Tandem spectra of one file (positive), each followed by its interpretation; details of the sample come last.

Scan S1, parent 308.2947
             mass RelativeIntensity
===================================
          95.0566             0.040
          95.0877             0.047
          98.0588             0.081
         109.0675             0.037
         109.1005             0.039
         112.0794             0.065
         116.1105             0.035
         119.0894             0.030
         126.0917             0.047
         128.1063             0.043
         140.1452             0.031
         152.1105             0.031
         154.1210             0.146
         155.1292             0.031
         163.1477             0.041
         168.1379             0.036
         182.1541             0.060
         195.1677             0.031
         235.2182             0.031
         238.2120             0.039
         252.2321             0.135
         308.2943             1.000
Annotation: Ion formula probably C20H38NO+. It comes off at 746 s.

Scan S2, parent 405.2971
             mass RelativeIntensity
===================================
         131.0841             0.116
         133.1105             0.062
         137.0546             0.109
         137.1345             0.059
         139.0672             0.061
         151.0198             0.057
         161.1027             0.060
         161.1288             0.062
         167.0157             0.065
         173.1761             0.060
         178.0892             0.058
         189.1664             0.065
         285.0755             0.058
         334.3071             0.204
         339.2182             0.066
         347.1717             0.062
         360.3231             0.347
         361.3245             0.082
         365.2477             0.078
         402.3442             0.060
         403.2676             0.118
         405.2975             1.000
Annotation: Fragments with one fitting formula: 173.1761 C8H21N4+. It comes off at 759 s.

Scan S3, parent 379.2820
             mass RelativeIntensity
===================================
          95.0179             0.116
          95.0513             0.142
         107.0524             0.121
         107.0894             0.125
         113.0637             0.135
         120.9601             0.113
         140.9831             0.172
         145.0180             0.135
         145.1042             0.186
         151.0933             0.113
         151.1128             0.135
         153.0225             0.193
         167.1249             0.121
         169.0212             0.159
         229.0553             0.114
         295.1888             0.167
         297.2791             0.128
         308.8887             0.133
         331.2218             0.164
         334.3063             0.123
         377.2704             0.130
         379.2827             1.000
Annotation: Ion formula probably C23H39O4+. A better scan would help confirm this. Some main peaks are unassigned, so the spectrum may be mixed. It comes off at 748 s.

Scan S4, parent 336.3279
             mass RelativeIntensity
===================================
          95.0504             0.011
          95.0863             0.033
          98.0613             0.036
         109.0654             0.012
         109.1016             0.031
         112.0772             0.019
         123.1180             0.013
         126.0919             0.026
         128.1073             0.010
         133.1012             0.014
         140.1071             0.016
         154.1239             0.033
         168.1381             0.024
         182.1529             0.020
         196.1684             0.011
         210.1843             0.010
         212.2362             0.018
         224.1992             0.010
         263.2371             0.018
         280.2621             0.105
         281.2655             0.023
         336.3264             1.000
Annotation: Likely the lipid FA 18:2 amide of isobutylamine (C22H41NO, [M+H]+). It comes off at 793 s.
Annotated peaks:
  336.3264: precursor
  280.2621: C18H34NO+
  263.2371: C18H31O+
  212.2362: C14H30N+
  210.1843: C13H24NO+
  168.1381: C10H18NO+
  154.1239: C9H16NO+
  140.1071: C8H14NO+
  133.1012: C10H13+
  128.1073: C7H14NO+
  126.0919: C7H12NO+
  123.1180: C9H15+
  112.0772: C6H10NO+
  109.1016: C8H13+
  109.0654: C7H9O+
  98.0613: C5H8NO+
  95.0863: C7H11+
  95.0504: C6H7O+

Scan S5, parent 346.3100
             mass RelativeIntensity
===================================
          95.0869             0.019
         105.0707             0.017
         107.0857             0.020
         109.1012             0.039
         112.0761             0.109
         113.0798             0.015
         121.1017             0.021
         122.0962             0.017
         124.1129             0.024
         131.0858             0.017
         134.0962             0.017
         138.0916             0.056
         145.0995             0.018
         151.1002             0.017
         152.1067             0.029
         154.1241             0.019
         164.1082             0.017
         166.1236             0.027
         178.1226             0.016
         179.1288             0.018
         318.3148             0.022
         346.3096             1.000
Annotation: Ion C23H40NO+, likely [M+H]+ of C23H39NO; structure open. Likely class: Piperidines. It comes off at 786 s.
Annotated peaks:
  346.3096: precursor
  318.3148: C22H40N+
  178.1226: C11H16NO+
  166.1236: C10H16NO+
  164.1082: C10H14NO+
  154.1241: C9H16NO+
  152.1067: C9H14NO+
  151.1002: C9H13NO+•
  138.0916: C8H12NO+
  134.0962: C9H12N+
  131.0858: C10H11+
  124.1129: C8H14N+
  122.0962: C8H12N+
  121.1017: C9H13+
  112.0761: C6H10NO+
  109.1012: C8H13+
  107.0857: C8H11+
  105.0707: C8H9+
  95.0869: C7H11+

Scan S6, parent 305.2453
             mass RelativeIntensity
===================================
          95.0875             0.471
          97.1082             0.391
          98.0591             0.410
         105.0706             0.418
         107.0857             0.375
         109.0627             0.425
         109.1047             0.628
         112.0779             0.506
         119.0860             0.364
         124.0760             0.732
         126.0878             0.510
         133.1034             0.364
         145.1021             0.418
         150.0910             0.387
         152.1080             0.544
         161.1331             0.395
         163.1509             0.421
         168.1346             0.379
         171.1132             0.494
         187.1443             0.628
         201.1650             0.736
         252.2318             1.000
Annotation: Ion formula probably C20H33O2+. A better scan would help confirm this. Some main peaks are unassigned, so the spectrum may be mixed. It comes off at 754 s.

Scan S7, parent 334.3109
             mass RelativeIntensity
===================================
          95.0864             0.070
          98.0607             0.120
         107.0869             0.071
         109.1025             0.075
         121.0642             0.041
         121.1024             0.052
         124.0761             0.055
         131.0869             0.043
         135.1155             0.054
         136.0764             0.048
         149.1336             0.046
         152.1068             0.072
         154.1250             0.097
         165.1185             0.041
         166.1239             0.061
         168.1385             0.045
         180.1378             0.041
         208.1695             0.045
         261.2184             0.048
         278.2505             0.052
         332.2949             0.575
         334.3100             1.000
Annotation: Composition C22H40NO+; not identified further. It comes off at 770 s.

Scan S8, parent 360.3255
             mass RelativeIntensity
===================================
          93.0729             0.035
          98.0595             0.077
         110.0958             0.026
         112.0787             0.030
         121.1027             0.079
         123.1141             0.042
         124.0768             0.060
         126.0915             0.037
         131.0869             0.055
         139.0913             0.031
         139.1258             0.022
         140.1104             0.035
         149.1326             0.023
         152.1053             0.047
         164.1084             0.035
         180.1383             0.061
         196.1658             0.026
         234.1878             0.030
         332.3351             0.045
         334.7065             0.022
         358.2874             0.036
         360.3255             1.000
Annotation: Ion formula probably C24H42NO+. It comes off at 811 s.

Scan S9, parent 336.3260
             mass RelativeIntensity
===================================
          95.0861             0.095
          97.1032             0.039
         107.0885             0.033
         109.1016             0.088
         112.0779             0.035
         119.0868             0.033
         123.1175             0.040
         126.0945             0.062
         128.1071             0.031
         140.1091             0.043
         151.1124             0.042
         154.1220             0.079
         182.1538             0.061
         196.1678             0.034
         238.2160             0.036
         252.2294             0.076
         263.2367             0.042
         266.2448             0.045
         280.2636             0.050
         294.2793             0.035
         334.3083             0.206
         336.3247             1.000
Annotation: Ion formula probably C22H42NO+. It comes off at 773 s.

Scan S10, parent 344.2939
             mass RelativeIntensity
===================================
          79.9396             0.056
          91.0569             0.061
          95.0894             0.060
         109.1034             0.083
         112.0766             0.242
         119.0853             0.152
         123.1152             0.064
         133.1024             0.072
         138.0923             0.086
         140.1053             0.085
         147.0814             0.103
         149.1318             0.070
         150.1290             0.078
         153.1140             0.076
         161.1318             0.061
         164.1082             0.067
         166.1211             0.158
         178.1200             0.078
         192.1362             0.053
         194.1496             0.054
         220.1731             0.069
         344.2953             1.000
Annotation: Fragments with one fitting formula: 164.1082 C10H14NO+, 150.1290 C10H16N+, 138.0923 C8H12NO+, 133.1024 C10H13+, 112.0766 C6H10NO+. It comes off at 753 s.

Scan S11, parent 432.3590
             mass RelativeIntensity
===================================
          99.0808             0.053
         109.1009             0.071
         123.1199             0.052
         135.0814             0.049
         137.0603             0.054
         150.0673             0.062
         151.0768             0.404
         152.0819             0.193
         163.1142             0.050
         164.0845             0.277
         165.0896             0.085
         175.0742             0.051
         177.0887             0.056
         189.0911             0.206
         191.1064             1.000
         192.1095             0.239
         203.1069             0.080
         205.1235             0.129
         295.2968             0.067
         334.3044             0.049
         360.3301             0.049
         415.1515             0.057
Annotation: Ranked ion formulas (unconfirmed): C26H46N3O2+ (83% of fragment height). It comes off at 811 s.

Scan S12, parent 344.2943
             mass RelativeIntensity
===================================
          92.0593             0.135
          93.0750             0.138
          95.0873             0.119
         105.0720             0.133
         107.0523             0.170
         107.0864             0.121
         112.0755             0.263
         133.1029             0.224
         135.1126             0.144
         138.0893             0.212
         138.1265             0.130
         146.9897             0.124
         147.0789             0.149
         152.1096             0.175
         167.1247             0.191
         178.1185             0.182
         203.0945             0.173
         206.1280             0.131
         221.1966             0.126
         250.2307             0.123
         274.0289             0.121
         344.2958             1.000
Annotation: Ion formula probably C23H38NO+. Some main peaks are unassigned, so the spectrum may be mixed. It comes off at 756 s.

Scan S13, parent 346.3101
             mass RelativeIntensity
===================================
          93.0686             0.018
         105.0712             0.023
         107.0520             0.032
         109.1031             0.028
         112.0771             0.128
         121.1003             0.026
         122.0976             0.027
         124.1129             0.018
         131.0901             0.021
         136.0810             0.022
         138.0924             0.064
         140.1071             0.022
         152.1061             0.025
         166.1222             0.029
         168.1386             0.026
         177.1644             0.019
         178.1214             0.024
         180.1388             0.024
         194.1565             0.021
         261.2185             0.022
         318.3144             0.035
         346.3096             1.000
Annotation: Ion C23H40NO+, likely [M+H]+ of C23H39NO; structure open. Likely class: Piperidines. It comes off at 784 s.
Annotated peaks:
  346.3096: precursor
  318.3144: C22H40N+
  180.1388: C11H18NO+
  177.1644: C13H21+
  168.1386: C10H18NO+
  166.1222: C10H16NO+
  140.1071: C8H14NO+
  138.0924: C8H12NO+
  124.1129: C8H14N+
  122.0976: C8H12N+
  121.1003: C9H13+
  112.0771: C6H10NO+
  105.0712: C8H9+

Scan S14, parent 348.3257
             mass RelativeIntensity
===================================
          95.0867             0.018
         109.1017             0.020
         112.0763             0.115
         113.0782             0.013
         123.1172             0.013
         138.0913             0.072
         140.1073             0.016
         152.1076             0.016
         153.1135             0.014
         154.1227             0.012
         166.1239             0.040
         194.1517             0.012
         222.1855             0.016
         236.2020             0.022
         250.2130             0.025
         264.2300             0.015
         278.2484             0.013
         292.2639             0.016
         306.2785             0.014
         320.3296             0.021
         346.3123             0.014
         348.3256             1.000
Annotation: Ion formula probably C23H42NO+. It comes off at 806 s.
Annotated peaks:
  348.3256: precursor
  320.3296: C22H42N+
  306.2785: C20H36NO+
  292.2639: C19H34NO+
  278.2484: C18H32NO+
  236.2020: C15H26NO+
  222.1855: C14H24NO+
  166.1239: C10H16NO+
  154.1227: C9H16NO+
  152.1076: C9H14NO+
  140.1073: C8H14NO+
  138.0913: C8H12NO+
  123.1172: C9H15+
  112.0763: C6H10NO+
  109.1017: C8H13+
  95.0867: C7H11+

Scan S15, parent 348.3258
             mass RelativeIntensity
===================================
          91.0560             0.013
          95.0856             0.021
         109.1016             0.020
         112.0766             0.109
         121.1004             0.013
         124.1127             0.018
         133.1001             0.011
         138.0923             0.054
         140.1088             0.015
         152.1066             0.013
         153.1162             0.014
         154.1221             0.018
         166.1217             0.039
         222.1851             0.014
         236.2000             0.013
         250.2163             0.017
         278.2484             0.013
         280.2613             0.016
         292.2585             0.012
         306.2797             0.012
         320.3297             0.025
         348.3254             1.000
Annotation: Ion formula probably C23H42NO+. It comes off at 808 s.
Annotated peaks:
  348.3254: precursor
  320.3297: C22H42N+
  306.2797: C20H36NO+
  278.2484: C18H32NO+
  250.2163: C16H28NO+
  236.2000: C15H26NO+
  222.1851: C14H24NO+
  166.1217: C10H16NO+
  154.1221: C9H16NO+
  152.1066: C9H14NO+
  138.0923: C8H12NO+
  124.1127: C8H14N+
  121.1004: C9H13+
  112.0766: C6H10NO+
  109.1016: C8H13+
  95.0856: C7H11+

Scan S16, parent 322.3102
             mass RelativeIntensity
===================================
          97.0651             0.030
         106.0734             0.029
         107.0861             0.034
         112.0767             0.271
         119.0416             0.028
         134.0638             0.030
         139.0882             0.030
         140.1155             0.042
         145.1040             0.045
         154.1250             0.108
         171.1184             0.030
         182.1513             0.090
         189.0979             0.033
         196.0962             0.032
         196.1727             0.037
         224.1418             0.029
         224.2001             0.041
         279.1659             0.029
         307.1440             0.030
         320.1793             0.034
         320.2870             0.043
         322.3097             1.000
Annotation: Ion formula probably C21H40NO+. A better scan would help confirm this. It comes off at 792 s.

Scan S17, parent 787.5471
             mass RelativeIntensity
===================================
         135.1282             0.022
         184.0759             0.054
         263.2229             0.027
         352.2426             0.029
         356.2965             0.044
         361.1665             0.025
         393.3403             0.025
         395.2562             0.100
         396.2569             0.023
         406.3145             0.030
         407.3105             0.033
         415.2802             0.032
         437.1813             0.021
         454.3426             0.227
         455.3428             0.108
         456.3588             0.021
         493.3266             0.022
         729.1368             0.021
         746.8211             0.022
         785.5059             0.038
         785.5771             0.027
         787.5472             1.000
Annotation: Ion C48H76NaO7+, likely [M+Na]+ of C48H76O7; structure open. Likely class: Steroids and steroid derivatives. This ion alone may not settle the call. It comes off at 766 s.
Annotated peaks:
  787.5472: precursor
  493.3266: C30H46NaO4+
  415.2802: C24H40NaO4+
  393.3403: C25H45O3+
  361.1665: C20H25O6+
  352.2426: C24H32O2+•
  263.2229: C14H31O4+

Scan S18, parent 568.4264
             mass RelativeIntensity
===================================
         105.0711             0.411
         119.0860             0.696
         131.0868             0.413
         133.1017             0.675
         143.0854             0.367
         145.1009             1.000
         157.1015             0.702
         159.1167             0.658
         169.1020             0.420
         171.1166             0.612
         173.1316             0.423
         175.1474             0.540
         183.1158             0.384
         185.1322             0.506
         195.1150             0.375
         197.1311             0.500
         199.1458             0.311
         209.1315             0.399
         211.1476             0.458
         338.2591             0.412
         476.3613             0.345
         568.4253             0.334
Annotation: Fragments with one fitting formula: 169.1020 C13H13+, 157.1015 C12H13+, 143.0854 C11H11+, 133.1017 C10H13+, 131.0868 C10H11+, 119.0860 C9H11+, 105.0711 C8H9+. It comes off at 808 s.

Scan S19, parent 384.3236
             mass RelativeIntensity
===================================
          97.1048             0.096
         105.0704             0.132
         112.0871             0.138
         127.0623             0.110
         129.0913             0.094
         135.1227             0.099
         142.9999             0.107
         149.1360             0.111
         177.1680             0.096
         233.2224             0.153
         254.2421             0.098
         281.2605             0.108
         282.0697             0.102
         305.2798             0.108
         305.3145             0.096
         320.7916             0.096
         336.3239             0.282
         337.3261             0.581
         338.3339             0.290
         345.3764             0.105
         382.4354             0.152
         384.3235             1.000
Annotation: Ion formula probably C24H43NNaO+. This ion alone may not settle the call. It comes off at 800 s.

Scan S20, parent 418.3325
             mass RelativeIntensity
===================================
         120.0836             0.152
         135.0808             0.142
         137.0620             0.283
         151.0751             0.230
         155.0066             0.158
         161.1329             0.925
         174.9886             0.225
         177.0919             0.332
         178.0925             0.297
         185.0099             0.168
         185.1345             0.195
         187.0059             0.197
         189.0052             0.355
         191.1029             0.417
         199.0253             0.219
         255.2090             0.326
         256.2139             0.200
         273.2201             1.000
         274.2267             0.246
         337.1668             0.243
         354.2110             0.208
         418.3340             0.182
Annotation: Composition C26H44NO3+; not identified further. Some main peaks are unassigned, so the spectrum may be mixed. It comes off at 762 s.

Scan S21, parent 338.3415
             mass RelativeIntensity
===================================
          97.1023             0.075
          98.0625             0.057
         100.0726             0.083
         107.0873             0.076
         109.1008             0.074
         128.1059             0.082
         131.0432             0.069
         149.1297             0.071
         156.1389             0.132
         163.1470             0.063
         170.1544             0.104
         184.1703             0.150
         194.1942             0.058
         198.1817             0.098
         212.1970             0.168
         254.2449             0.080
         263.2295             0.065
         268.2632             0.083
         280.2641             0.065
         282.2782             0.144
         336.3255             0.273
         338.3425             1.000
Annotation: Composition C22H44NO+; not identified further. It comes off at 782 s.

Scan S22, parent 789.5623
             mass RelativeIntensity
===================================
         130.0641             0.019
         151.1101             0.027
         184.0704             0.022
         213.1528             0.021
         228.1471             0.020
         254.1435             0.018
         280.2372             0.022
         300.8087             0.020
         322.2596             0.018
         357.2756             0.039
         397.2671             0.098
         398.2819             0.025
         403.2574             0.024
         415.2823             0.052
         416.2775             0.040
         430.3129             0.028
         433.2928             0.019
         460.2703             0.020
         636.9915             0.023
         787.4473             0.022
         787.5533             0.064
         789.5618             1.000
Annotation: Ion formula probably C48H78NaO7+. A better scan would help confirm this. It comes off at 797 s.

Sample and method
Organism or sample type: Homo sapiens
MS platform: maXis
Study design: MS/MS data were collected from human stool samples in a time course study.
Material: stool
Method: maXis instrument, MS/MS
Project: Human Stool Study from Human Stool
Repository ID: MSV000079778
